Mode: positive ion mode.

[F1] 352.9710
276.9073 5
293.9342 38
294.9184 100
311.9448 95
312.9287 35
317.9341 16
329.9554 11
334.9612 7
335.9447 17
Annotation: Likely inorganic or metal-containing ion. Confidence 0.80. It comes off at 491 s.

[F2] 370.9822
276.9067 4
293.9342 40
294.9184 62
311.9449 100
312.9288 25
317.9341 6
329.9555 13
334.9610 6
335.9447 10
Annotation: Likely inorganic or metal-containing ion. Confidence 0.80. It comes off at 490 s.

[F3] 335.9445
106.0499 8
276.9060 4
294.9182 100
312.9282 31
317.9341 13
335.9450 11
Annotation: Likely inorganic or metal-containing ion. Confidence 0.80. It comes off at 498 s.

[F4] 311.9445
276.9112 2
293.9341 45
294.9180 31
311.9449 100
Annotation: Likely inorganic or metal-containing ion. Confidence 0.80. It comes off at 501 s.

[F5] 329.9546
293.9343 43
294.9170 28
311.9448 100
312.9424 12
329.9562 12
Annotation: Likely inorganic or metal-containing ion. Confidence 0.80. It comes off at 503 s.

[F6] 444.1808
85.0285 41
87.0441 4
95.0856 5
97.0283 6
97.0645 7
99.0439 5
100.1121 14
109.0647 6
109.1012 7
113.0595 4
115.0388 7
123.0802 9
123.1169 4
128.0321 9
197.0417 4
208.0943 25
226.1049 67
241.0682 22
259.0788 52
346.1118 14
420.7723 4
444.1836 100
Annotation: By mass alone: 123.1169 C9H15+, 115.0388 C5H7O3+, 113.0595 C6H9O2+, 109.1012 C8H13+, 109.0647 C7H9O+, 100.1121 C6H14N+, 99.0439 C5H7O2+, 97.0645 C6H9O+, 97.0283 C5H5O2+, 95.0856 C7H11+, 87.0441 C4H7O2+, 85.0285 C4H5O2+. Formula candidates: C19H30N3O7S+ (96% of fragment height). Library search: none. It comes off at 487 s.

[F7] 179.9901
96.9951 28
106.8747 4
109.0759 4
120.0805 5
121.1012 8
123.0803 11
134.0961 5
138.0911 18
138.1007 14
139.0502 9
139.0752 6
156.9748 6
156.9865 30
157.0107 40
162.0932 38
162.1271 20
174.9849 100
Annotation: Reads as calcium adduct ion (CaC5H6N3S+). Confidence 0.62. It comes off at 494 s.

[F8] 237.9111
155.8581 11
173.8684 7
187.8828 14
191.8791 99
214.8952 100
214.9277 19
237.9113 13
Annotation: Likely inorganic or metal-containing ion. Confidence 0.80. It comes off at 488 s.

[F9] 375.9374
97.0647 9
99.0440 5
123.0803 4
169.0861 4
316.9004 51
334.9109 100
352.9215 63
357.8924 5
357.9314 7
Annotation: Likely inorganic or metal-containing ion. Confidence 0.80. It comes off at 495 s.

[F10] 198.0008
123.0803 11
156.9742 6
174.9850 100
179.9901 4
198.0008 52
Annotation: Likely metal adduct ion. Confidence 0.51. It comes off at 489 s.

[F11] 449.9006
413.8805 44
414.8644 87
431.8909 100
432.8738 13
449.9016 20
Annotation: Likely inorganic or metal-containing ion. Confidence 0.80. It comes off at 496 s.

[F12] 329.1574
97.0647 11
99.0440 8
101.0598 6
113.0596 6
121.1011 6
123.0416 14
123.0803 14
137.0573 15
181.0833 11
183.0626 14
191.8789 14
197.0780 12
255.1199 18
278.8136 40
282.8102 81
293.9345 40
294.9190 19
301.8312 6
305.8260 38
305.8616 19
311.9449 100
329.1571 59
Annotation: Tentative composition C14H26NaO7+. This scan alone may not settle the call. Much of the strong signal is not assigned to this ion. It comes off at 489 s.

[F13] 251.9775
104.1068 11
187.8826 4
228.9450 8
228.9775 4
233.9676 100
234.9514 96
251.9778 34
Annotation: Likely inorganic or metal-containing ion. Confidence 0.80. It comes off at 502 s.

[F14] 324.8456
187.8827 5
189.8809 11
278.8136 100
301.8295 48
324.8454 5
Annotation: Likely inorganic or metal-containing ion. Confidence 0.80. It comes off at 489 s.

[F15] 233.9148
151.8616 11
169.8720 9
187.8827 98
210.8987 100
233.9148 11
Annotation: Likely inorganic or metal-containing ion. Confidence 0.80. It comes off at 492 s.

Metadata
MS platform: Q Exactive
Run type: pooled QC
Method: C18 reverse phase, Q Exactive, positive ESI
Project: Lab ETNP 2017 and 2018
